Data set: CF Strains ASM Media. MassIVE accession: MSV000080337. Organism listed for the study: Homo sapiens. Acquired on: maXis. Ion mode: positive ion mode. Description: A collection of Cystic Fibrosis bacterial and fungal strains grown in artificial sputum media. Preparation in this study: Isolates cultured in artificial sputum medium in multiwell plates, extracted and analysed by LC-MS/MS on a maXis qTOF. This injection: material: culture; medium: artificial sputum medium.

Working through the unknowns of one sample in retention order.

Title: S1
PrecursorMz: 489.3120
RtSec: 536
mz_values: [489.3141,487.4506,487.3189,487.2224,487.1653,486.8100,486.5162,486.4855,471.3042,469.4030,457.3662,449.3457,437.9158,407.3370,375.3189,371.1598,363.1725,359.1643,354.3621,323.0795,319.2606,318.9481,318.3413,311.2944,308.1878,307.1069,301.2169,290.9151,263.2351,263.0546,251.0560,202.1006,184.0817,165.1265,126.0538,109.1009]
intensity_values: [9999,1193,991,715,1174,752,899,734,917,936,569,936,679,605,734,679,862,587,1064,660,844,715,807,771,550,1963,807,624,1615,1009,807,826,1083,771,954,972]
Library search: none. No formula scored well. Neutral losses: H2O to 471.3042. Fragments with one fitting formula: 109.1009 C8H13+.

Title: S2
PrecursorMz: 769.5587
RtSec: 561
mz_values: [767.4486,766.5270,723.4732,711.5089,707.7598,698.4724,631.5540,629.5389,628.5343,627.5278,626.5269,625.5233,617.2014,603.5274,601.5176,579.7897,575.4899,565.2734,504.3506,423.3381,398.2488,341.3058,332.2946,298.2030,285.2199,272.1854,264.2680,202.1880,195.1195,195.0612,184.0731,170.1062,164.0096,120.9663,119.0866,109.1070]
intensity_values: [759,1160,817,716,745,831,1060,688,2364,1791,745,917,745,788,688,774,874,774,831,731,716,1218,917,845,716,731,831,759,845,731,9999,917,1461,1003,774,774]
Best ion formula, uncertain: C43H79NO8P+. The selected precursor is its M+1 isotope peak. Estimated probability 0.61.

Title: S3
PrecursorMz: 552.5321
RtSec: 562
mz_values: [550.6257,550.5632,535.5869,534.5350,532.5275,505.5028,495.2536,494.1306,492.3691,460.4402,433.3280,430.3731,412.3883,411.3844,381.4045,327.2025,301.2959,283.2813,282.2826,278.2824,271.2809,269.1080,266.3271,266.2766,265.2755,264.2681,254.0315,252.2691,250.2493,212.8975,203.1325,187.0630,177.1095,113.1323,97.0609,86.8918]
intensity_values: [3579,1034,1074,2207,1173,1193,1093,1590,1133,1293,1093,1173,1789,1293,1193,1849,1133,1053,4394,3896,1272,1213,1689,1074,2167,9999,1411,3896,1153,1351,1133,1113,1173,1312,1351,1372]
Best ion formula, uncertain: C35H70NO3+. Much of the strong signal is not assigned to this ion.

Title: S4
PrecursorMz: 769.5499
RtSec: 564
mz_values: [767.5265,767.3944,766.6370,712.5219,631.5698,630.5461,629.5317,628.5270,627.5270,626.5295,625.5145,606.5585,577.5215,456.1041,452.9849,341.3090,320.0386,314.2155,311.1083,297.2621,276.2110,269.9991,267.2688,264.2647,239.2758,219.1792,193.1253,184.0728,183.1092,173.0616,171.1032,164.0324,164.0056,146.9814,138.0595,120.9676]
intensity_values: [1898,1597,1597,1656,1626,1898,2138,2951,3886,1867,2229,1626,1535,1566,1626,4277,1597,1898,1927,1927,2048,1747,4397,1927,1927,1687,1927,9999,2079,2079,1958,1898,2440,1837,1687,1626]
annotation: [null,null,null,"C40H75NO7P+",null,"C40H72NO4+",null,"C40H70NO4+",null,"C37H73NO4P+",null,null,null,null,null,null,null,null,"C22H15O2+",null,null,null,"C18H35O+",null,null,null,null,"C5H15NO4P+",null,null,null,null,null,null,null,"C2H2O4P+"]
Best ion formula, uncertain: C42H78N2O8P+. Estimated probability 0.65.

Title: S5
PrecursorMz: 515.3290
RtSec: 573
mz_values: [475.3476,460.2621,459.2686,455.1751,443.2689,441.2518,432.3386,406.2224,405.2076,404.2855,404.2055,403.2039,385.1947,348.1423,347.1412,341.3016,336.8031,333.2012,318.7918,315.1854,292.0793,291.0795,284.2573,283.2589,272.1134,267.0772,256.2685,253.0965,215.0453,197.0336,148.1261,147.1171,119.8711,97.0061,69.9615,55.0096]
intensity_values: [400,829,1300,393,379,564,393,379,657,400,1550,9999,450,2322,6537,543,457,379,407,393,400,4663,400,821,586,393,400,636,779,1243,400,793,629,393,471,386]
annotation: [null,null,"C27H40O4P+",null,null,"C27H38O3P+",null,null,null,null,null,"C23H32O4P+","C23H30O3P+",null,"C19H24O4P+",null,null,null,null,null,null,"C15H16O4P+",null,null,null,null,null,null,"C9H12O4P+",null,null,"C11H15+",null,null,null,null]
C31H48O4P+; most likely C31H47O4P as [M+H]+. No structure assigned. Estimated probability 0.85.
Chance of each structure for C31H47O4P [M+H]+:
- 0.06 CC(=O)CP(=O)(Oc1ccc(C(C)(C)C)cc1C(C)(C)C)Oc1ccc(C(C)(C)C)cc1C(C)(C)C (in silico)
- 0.06 CC(C)(C)c1cc2c(c(C(C)(C)C)c1)OP(=O)(O)Oc1c(cc(C(C)(C)C)cc1C(C)(C)C)CCC2
- 0.88 none of these

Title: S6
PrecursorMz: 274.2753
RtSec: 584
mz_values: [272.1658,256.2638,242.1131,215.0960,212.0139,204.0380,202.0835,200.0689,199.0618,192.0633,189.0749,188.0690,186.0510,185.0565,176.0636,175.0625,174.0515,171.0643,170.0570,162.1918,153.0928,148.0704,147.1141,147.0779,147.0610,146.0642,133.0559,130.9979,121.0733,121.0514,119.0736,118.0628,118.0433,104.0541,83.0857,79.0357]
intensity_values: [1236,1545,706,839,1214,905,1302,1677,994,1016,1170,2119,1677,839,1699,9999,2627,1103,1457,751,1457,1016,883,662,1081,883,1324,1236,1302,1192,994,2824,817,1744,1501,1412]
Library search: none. No formula scored well. Neutral losses: H2O to 256.2638.

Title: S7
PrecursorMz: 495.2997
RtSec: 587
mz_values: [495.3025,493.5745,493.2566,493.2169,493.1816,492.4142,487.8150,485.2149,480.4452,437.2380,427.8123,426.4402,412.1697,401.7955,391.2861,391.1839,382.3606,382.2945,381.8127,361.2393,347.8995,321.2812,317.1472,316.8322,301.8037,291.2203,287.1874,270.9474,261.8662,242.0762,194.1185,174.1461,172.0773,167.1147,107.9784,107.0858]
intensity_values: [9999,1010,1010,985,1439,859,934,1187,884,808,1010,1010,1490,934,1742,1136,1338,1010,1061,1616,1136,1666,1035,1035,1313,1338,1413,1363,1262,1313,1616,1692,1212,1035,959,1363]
Composition C29H45NaO3P+; not identified further. Another ion of the same compound would help confirm this. Much of the strong signal is not assigned to this ion.

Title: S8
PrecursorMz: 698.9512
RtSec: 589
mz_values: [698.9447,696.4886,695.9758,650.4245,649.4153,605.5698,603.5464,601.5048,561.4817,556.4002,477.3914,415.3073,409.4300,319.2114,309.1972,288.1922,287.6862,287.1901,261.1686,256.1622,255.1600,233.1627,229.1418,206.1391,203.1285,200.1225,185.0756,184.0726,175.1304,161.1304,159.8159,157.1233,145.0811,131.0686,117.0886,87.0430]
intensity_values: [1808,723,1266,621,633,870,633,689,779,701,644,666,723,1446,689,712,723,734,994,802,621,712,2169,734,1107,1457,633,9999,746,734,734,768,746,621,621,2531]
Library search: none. No formula scored well. Fragments with one fitting formula: 157.1233 C9H17O2+, 87.0430 C4H7O2+.

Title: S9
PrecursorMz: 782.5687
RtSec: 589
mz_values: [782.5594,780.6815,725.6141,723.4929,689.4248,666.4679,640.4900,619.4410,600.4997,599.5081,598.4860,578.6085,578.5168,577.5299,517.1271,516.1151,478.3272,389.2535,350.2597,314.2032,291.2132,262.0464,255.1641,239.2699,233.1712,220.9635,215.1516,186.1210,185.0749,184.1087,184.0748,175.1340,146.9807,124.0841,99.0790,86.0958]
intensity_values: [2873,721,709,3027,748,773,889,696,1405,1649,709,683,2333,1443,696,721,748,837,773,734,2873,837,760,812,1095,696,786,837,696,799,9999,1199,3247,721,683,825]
annotation: ["C42H82NNaO8P+ precursor",null,null,"C39H73NaO8P+",null,null,null,null,"C36H67NNaO4+","C39H67O4+",null,null,null,null,null,null,null,null,null,null,"C22H27+",null,null,null,null,null,null,null,null,null,null,"C9H19O3+","C2H5NaO4P+",null,null,"C5H12N+"]
Best ion formula, uncertain: C42H82NNaO8P+. Estimated probability 0.90.

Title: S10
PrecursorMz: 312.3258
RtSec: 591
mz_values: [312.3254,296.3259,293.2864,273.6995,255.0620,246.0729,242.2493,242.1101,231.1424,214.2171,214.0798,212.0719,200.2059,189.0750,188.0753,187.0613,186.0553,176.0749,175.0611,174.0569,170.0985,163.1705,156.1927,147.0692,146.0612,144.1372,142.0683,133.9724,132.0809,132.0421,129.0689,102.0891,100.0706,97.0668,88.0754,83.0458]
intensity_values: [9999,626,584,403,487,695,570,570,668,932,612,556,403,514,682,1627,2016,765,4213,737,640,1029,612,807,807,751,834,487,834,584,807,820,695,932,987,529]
Best ion formula, uncertain: C20H42NO+. A better scan would help confirm this.

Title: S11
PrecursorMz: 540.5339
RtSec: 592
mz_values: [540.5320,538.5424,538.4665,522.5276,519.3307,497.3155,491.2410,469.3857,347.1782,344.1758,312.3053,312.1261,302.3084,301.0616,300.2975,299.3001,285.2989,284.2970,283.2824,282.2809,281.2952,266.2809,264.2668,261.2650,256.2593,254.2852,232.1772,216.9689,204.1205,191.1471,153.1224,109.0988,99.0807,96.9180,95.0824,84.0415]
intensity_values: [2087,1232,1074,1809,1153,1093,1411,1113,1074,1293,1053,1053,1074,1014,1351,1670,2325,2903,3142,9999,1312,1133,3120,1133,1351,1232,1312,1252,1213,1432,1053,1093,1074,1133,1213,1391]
Best ion formula, uncertain: C34H70NO3+. Much of the strong signal is not assigned to this ion.

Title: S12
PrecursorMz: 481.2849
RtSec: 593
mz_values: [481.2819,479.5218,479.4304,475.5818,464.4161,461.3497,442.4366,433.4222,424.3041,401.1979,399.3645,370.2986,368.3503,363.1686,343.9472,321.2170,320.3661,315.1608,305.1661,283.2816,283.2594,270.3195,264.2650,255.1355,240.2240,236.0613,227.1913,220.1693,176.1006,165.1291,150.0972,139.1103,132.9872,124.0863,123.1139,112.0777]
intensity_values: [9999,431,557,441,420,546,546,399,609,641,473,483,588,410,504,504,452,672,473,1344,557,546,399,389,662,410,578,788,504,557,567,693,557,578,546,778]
Best ion formula, uncertain: C30H38N2NaO2+. Another ion of the same compound would help confirm this.

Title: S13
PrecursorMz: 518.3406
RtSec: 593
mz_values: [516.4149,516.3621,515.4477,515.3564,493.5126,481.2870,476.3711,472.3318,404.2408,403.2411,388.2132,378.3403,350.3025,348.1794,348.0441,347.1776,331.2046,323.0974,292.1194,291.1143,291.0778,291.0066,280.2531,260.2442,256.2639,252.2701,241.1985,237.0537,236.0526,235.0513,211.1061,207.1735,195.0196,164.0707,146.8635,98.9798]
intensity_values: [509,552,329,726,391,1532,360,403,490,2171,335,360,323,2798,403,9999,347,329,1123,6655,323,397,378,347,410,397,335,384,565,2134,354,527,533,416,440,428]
annotation: [null,null,null,null,null,null,null,null,null,"C24H36O3P+",null,null,null,null,null,"C20H28O3P+",null,null,null,"C16H20O3P+",null,null,null,null,"C16H34NO+",null,null,null,null,"C12H12O3P+",null,"C14H23O+","C9H8O3P+",null,null,null]
C30H49NO4P+; most likely C30H45O4P as [M+NH4]+. No structure assigned. Estimated probability 0.77.
Chance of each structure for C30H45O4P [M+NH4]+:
- 0.20 CC(=O)OP(Oc1ccc(C(C)(C)C)cc1C(C)(C)C)Oc1ccc(C(C)(C)C)cc1C(C)(C)C (in silico)
- 0.80 none of these

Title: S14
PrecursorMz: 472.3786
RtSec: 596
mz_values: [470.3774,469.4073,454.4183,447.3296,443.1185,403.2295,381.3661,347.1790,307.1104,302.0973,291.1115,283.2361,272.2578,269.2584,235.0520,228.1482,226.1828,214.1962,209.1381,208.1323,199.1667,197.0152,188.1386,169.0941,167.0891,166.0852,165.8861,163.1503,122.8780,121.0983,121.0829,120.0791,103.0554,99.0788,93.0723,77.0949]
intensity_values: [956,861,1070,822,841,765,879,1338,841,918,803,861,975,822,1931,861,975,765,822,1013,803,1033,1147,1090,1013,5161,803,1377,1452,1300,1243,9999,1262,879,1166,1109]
annotation: [null,null,null,null,null,null,null,null,null,null,null,null,"C16H34NO2+",null,null,null,null,null,null,"C12H18NO2+",null,null,null,null,null,"C9H12NO2+",null,null,null,null,null,null,"C8H7+",null,null,null]
Best ion formula, uncertain: C30H50NO3+. Estimated probability 0.83.

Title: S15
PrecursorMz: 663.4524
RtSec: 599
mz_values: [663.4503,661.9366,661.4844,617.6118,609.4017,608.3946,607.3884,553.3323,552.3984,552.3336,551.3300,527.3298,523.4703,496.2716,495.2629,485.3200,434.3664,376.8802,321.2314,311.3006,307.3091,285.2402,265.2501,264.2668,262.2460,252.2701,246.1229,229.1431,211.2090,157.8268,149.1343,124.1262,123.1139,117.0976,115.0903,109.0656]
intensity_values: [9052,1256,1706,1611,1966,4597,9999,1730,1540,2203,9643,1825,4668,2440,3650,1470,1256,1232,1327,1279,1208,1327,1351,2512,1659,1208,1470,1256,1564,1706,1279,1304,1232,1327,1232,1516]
C42H64O4P+; most likely C42H63O4P as [M+H]+. No structure assigned.

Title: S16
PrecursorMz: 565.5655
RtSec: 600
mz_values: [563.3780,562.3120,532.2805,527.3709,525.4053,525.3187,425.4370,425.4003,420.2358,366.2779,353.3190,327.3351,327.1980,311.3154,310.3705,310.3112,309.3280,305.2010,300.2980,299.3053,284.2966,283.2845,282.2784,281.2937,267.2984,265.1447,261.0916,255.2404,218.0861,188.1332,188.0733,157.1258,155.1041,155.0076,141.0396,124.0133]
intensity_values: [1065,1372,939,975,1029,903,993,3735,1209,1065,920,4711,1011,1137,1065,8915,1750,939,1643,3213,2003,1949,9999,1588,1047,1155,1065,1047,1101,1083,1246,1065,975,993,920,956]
annotation: [null,null,null,null,null,null,"C28H57O2+",null,null,null,"C21H41N2O2+","C20H43N2O+",null,null,null,"C20H40NO+","C20H41N2+",null,null,"C18H39N2O+","C18H38NO+",null,"C18H36NO+","C18H37N2+",null,null,null,null,null,null,null,null,null,null,null,null]
Best ion formula, uncertain: C36H73N2O2+. Estimated probability 0.58.
Chance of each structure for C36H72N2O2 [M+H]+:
- 0.29 N-[2-(hexadecanoylamino)ethyl]octadecanamide, CCCCCCCCCCCCCCCCCC(=O)NCCNC(=O)CCCCCCCCCCCCCCC
- 0.06 N-[4-(hexadecanoylamino)butyl]hexadecanamide, CCCCCCCCCCCCCCCC(=O)NCCCCNC(=O)CCCCCCCCCCCCCCC
- 0.65 none of these
